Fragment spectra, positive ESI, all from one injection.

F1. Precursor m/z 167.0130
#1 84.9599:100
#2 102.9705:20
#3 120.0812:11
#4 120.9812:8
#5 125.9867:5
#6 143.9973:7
Reads as calcium adduct ion (CaC5H7N2O2+). Retention 3.8 min.

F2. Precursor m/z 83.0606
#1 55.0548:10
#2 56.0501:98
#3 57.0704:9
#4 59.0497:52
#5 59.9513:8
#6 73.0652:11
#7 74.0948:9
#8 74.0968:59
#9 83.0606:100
[M+H]+ of C4H6N2, probably Fomepizole, Cc1cn[nH]c1. Retention 3.7 min.

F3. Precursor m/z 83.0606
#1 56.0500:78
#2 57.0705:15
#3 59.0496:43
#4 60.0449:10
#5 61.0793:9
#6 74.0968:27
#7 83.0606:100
Tentatively Fomepizole, Cc1cn[nH]c1 (C4H6N2, [M+H]+). Retention 3.9 min.

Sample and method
Species: Mus musculus
Acquired on: Q-Exactive
This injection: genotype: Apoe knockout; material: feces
Project: ApoEKO IHC mousegut
Accession: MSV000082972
